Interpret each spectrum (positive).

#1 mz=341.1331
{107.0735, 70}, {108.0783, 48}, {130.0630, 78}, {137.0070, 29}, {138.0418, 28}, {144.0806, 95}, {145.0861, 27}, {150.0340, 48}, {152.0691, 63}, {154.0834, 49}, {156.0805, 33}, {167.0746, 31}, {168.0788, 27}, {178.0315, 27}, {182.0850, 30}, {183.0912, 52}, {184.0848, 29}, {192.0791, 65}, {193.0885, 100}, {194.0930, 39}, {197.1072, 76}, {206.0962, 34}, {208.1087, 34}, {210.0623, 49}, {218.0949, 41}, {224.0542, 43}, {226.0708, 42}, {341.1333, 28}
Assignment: By mass alone: 156.0805 C11H10N+, 144.0806 C10H10N+. Eluted at 17.4 min.

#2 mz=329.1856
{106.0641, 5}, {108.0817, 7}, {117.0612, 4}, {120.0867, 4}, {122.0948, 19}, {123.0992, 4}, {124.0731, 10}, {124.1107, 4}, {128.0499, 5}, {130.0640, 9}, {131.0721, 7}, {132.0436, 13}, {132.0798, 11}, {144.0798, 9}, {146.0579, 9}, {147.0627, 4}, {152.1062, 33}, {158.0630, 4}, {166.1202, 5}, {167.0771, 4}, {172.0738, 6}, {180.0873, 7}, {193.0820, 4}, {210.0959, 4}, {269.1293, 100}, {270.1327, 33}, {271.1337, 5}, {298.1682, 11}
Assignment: Ion formula C19H25N2O3+; adduct and structure open. This scan alone may not settle the call. Eluted at 17.4 min.

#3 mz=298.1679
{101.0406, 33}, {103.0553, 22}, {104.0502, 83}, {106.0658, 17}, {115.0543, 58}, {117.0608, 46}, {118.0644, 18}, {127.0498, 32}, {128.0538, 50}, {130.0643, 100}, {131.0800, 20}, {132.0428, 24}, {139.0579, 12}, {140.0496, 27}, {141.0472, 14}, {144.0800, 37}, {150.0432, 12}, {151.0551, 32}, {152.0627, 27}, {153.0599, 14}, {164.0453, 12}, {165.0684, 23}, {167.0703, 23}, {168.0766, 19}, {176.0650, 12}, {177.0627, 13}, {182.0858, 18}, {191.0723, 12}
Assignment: Unknown. Eluted at 17.2 min.

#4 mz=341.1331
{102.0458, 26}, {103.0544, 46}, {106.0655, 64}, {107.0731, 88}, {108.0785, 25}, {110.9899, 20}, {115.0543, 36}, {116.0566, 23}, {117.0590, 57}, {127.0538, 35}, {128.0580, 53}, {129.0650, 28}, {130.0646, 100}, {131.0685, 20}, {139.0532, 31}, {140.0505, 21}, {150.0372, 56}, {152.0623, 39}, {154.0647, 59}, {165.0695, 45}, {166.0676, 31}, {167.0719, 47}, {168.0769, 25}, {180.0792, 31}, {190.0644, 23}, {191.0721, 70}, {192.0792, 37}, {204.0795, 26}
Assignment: By mass alone: 165.0695 C13H9+, 130.0646 C9H8N+, 129.0650 C5H9N2O2+, 127.0538 C10H7+, 115.0543 C9H7+, 103.0544 C8H7+. Eluted at 17.2 min.

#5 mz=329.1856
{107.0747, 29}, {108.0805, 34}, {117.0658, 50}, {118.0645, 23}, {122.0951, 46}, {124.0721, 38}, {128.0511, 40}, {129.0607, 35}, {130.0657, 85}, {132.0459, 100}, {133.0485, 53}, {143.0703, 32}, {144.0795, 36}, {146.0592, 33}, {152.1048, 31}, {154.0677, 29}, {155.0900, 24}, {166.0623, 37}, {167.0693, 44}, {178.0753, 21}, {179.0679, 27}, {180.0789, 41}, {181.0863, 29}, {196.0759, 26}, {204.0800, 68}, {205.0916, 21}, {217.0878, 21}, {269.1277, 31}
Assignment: C19H25N2O3+; most likely C19H24N2O3 as [M+H]+. No structure assigned. Eluted at 17.4 min.

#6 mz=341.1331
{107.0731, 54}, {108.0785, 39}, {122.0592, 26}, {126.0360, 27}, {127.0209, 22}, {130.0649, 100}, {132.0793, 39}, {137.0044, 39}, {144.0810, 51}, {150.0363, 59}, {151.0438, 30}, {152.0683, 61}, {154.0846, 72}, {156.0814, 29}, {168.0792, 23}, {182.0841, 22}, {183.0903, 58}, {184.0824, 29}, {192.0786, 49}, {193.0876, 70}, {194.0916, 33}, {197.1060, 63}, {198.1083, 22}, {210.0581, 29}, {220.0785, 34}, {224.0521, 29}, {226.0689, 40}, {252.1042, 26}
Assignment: By mass alone: 130.0649 C9H8N+, 122.0592 C7H8NO+. Eluted at 17.3 min.

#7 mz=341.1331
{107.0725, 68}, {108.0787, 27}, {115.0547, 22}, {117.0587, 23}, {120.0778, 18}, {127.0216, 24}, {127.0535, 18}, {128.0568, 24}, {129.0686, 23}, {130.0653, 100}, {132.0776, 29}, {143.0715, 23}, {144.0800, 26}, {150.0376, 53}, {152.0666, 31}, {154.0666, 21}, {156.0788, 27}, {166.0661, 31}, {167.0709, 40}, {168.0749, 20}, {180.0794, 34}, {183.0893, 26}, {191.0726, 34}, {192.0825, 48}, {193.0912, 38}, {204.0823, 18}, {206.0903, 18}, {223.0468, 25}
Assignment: By mass alone: 144.0800 C10H10N+, 127.0535 C10H7+. Eluted at 17.4 min.

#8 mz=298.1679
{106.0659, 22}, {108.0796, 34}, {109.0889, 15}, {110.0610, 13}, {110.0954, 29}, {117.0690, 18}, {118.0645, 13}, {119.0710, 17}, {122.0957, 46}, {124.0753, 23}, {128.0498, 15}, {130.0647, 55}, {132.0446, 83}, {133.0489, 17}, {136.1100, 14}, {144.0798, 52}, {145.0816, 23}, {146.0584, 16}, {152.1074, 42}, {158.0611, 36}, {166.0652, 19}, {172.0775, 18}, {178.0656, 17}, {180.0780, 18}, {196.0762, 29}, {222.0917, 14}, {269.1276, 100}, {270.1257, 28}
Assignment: By mass alone: 124.0753 C7H10NO+, 122.0957 C8H12N+, 118.0645 C8H8N+, 117.0690 C9H9+. Eluted at 17.2 min.

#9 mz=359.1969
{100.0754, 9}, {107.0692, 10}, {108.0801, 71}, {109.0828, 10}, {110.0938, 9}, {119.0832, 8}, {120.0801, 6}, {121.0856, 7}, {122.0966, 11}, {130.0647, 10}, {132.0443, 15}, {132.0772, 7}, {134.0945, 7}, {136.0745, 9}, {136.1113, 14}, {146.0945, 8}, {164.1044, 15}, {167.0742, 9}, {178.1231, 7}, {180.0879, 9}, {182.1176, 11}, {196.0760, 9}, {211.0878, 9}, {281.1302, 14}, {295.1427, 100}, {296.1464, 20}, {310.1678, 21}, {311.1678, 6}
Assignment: C20H27N2O4+; most likely C20H26N2O4 as [M+H]+. No structure assigned. Estimated probability 0.77. Eluted at 17.3 min.
Fragment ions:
  295.1427: C18H19N2O2+ (C2H8O2 lost)
  182.1176: C10H16NO2+
  136.1113: C9H14N+
  136.0745: C8H10NO+
  132.0443: C8H6NO+
  130.0647: C9H8N+
  122.0966: C8H12N+
  121.0856: C5H13O3+
  120.0801: C8H10N+
  108.0801: C7H10N+
  107.0692: C4H11O3+
  100.0754: C5H10NO+

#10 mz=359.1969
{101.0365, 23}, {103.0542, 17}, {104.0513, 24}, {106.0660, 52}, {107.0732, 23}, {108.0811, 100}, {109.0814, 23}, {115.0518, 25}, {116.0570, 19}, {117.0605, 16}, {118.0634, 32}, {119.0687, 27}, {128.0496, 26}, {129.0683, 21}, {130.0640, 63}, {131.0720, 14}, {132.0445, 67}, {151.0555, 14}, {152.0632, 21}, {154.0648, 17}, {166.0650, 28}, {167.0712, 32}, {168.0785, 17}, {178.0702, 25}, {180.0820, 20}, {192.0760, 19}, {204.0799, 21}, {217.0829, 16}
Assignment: Ion formula probably C20H27N2O4+. Eluted at 17.3 min.

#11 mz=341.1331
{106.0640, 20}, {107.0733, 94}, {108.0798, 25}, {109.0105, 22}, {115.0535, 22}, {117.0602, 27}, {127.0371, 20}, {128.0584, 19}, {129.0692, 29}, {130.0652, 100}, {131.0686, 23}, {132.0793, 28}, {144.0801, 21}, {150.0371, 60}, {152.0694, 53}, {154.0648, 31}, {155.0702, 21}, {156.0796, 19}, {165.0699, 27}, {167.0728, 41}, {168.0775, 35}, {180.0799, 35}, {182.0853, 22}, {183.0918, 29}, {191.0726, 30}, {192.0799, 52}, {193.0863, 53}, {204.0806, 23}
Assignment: By mass alone: 155.0702 C8H11O3+, 154.0648 C11H8N+, 144.0801 C10H10N+, 130.0652 C9H8N+, 129.0692 C10H9+, 115.0535 C9H7+, 108.0798 C7H10N+. Eluted at 17.2 min.

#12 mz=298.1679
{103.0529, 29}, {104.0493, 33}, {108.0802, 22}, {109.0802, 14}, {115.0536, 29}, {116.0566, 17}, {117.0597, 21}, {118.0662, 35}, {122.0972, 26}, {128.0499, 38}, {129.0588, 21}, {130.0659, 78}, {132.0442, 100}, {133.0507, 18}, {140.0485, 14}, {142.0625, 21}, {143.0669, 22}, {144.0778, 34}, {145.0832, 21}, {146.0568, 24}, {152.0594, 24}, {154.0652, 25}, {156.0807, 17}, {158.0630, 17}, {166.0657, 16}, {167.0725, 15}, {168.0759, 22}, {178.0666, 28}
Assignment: By mass alone: 133.0507 C6H5N4+, 108.0802 C7H10N+, 104.0493 C7H6N+. Eluted at 17.2 min.

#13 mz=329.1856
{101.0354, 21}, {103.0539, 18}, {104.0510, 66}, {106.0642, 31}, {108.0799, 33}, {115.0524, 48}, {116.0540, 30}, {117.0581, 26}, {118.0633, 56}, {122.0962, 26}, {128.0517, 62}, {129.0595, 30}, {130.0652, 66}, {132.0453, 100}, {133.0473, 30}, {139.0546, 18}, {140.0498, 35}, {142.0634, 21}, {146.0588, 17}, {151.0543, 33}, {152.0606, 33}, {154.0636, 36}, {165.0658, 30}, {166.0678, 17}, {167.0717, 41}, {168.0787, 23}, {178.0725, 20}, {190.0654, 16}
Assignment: Ion formula C19H25N2O3+; adduct and structure open. This scan alone may not settle the call. Eluted at 17.3 min.

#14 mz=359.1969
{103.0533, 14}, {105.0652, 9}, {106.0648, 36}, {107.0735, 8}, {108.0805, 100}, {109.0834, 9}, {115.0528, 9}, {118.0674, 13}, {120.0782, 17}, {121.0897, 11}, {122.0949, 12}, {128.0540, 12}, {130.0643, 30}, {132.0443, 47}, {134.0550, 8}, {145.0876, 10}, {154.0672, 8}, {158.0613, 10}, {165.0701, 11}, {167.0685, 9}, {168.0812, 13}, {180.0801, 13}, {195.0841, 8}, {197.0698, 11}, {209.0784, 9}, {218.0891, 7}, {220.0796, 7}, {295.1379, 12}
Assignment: Ion formula probably C20H27N2O4+. Estimated probability 0.59. Eluted at 17.3 min.
Fragment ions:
  197.0698: C12H9N2O+
  180.0801: C13H10N+
  165.0701: C13H9+
  132.0443: C8H6NO+
  130.0643: C9H8N+
  115.0528: C9H7+
  108.0805: C7H10N+
  106.0648: C7H8N+
  105.0652: C3H9N2O2+
  103.0533: C8H7+

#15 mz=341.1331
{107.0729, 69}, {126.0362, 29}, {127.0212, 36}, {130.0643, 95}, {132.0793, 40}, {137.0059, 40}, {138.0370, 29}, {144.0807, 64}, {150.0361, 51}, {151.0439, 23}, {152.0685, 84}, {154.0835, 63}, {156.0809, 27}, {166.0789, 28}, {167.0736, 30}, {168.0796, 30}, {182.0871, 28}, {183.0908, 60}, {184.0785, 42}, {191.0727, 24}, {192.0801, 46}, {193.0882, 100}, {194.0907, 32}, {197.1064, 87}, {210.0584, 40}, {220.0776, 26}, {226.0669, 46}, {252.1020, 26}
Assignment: By mass alone: 144.0807 C10H10N+, 130.0643 C9H8N+. Eluted at 17.2 min.

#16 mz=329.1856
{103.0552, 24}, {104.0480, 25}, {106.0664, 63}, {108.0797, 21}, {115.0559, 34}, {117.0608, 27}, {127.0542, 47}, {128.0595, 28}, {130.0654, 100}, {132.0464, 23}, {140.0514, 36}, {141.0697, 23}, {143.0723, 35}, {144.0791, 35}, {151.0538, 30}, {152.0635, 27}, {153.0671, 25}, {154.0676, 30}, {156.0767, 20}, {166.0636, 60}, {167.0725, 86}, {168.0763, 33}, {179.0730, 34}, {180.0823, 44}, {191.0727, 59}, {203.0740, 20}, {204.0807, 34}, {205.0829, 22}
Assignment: Ion formula probably C19H25N2O3+. Eluted at 17.4 min.

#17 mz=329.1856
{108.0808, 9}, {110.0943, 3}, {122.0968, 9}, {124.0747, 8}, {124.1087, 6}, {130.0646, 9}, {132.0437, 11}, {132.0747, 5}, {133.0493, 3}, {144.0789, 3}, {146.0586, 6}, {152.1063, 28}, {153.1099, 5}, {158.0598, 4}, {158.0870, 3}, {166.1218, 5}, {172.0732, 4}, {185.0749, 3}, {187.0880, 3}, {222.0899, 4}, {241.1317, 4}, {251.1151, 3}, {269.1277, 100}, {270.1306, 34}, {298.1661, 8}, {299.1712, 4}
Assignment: [M+H]+ of C19H24N2O3; best candidate, uncertain: CCC1NC2CC3(C(=O)N(OC)c4ccccc43)C3CC1C2CO3. Estimated probability 0.61. Eluted at 17.3 min.
Fragment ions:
  269.1277: C16H17N2O2+ (C3H8O lost)
  241.1317: C15H17N2O+ (C4H8O2 lost)
  166.1218: C10H16NO+
  158.0598: C10H8NO+
  152.1063: C9H14NO+
  146.0586: C9H8NO+
  132.0437: C8H6NO+
  130.0646: C9H8N+
  124.0747: C7H10NO+
  122.0968: C8H12N+
  108.0808: C7H10N+
Chance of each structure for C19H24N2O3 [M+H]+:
  0.61 CCC1NC2CC3(C(=O)N(OC)c4ccccc43)C3CC1C2CO3
  0.39 not listed

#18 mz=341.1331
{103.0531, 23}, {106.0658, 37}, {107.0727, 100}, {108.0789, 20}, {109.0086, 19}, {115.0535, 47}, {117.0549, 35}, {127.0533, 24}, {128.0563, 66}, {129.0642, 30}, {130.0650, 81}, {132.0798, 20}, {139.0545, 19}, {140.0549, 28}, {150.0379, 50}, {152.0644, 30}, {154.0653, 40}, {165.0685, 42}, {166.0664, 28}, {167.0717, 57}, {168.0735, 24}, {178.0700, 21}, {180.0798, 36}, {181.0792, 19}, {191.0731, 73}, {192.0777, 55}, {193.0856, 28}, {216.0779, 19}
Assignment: By mass alone: 132.0798 C9H10N+, 130.0650 C9H8N+, 127.0533 C10H7+, 115.0535 C9H7+. Eluted at 17.3 min.

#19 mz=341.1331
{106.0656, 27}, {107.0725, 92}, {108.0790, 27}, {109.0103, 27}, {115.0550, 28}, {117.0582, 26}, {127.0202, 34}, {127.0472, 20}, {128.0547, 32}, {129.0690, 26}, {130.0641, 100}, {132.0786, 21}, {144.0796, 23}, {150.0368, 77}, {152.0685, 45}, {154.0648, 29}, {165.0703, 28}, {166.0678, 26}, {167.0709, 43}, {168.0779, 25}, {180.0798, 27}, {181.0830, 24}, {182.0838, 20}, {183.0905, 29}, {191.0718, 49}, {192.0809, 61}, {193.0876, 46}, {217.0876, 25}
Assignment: By mass alone: 130.0641 C9H8N+, 129.0690 C10H9+. Eluted at 17.3 min.

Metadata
Sample origin: Mostuea brunonis
Instrument: Agilent 6530 QTOF
Study design: Alkaloid extract of Mostuea brunonis stems was profiled by LC-MS to characterize its alkaloids, including sarpagane-type.
Preparation in this study: Stem alkaloid extract analysed on an Agilent 6530 QTOF.
Material: stem
Method: Agilent 6530 QTOF
Extract: alkaloid extract
Study: Mostuea brunonis stem alkaloid extract
